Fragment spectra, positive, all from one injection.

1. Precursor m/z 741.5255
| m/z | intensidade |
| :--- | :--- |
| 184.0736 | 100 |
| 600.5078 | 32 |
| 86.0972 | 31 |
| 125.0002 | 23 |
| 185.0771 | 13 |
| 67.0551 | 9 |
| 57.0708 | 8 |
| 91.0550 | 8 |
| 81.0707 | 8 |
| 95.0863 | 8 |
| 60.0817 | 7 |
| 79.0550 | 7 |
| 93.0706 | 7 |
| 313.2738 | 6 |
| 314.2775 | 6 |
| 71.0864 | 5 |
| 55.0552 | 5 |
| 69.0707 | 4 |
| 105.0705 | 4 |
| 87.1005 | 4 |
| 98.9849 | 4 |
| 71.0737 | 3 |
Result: Ion formula C41H75NO8P+; adduct and structure open. Likely class: Glycerophospholipids. The selected precursor is its M+1 isotope peak. (p = 0.97). Eluted at 5.2 min. CE 40.

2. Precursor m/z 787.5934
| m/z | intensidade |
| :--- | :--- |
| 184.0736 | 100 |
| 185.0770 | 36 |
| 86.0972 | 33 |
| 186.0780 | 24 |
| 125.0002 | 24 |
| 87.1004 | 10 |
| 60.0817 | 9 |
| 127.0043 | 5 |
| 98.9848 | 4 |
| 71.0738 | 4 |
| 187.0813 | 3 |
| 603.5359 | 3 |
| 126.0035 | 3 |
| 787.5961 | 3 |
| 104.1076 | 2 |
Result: Tentative composition C43H84N2O8P+. This ion alone may not settle the call. (p = 0.77). Eluted at 5.2 min. CE 40.
Fragment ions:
  787.5961 precursor
  184.0736 C5H15NO4P+
  125.0002 C2H6O4P+
  98.9848 H4O4P+
  86.0972 C5H12N+
  60.0817 C3H10N+

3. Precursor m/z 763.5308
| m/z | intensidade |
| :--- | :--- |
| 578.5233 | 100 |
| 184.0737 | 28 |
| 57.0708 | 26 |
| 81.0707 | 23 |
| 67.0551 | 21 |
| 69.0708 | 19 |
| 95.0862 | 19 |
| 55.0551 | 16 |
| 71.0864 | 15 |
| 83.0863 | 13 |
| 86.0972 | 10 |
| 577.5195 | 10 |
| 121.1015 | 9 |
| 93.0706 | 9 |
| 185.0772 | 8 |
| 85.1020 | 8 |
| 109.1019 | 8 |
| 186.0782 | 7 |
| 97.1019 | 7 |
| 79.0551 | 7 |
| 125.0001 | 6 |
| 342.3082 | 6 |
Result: [M+H]+ of PS 34:1, C40H76NO10P. The selected precursor is its M+1 isotope peak. (p = 0.92). Eluted at 5.2 min. CE 40.

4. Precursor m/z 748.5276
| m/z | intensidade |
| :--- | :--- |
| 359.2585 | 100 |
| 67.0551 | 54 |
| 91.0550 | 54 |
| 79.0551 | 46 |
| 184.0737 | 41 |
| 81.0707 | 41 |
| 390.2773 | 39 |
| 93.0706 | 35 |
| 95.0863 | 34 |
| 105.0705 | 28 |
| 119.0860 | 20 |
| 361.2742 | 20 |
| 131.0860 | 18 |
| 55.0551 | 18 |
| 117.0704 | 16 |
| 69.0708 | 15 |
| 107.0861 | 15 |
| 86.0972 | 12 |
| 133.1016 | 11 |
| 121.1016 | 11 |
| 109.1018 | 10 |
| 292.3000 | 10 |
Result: Ion formula C43H75NO7P+; adduct and structure open. Likely class: Glycerophospholipids. (p = 0.99). Eluted at 5.1 min. CE 40.
Fragment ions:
  184.0737 C5H15NO4P+
  133.1016 C10H13+
  131.0860 C10H11+
  121.1016 C9H13+
  119.0860 C9H11+
  117.0704 C9H9+
  109.1018 C8H13+
  107.0861 C8H11+
  105.0705 C8H9+
  95.0863 C7H11+
  93.0706 C7H9+
  91.0550 C7H7+
  86.0972 C5H12N+
  81.0707 C6H9+
  79.0551 C6H7+
  69.0708 C5H9+
  67.0551 C5H7+
  55.0551 C4H7+

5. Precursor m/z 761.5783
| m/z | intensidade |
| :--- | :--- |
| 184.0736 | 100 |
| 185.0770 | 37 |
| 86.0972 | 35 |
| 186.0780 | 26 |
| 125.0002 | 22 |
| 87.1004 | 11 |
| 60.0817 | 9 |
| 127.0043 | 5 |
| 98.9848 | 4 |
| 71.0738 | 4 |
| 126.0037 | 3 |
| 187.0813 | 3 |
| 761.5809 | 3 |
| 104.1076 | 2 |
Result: Low-mass fragments fit 86.0972 C5H12N+, 60.0817 C3H10N+. Eluted at 5.3 min. CE 40.

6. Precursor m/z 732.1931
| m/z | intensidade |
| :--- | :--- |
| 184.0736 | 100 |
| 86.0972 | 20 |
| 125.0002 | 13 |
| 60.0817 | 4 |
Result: Candidate ion formulas, none certain: C35H36ClN3NaO11+ (96% of fragment height). Low-mass fragments fit 86.0972 C5H12N+. Eluted at 5.1 min. CE 40.

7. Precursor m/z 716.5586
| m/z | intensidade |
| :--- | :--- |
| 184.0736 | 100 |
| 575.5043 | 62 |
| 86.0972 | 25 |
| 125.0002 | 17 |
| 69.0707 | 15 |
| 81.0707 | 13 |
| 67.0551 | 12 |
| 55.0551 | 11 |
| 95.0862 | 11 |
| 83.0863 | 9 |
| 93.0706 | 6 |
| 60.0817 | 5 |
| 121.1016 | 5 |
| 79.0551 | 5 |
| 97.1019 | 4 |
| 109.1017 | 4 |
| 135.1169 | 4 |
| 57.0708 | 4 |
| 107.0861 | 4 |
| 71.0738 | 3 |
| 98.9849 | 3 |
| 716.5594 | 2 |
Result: Probably PC O-32:2, C40H78NO7P, as [M+H]+. A better scan would help confirm this. (p = 0.79) The spectrum may be mixed. Eluted at 5.2 min. CE 40.
Fragment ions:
  716.5594 precursor
  184.0736 C5H15NO4P+
  125.0002 C2H6O4P+
  121.1016 C9H13+
  109.1017 C8H13+
  97.1019 C7H13+
  95.0862 C7H11+
  93.0706 C7H9+
  86.0972 C5H12N+
  83.0863 C6H11+
  81.0707 C6H9+
  79.0551 C6H7+
  69.0707 C5H9+
  67.0551 C5H7+
  60.0817 C3H10N+
  55.0551 C4H7+

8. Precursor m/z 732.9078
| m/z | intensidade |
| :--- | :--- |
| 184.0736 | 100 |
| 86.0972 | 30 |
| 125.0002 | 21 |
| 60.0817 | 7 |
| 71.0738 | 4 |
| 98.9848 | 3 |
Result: Low-mass fragments fit 86.0972 C5H12N+, 60.0817 C3H10N+. The spectrum may be mixed. Eluted at 5.1 min. CE 40.

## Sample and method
Species: Homo sapiens; Rickettsia parkeri
Acquired on: Thermo Q Exactive HF hybrid Orbitrap
Material: A549 cells
Strain: A549
Time: 4 days
Treatment: Rickettsia parkeri infection
Data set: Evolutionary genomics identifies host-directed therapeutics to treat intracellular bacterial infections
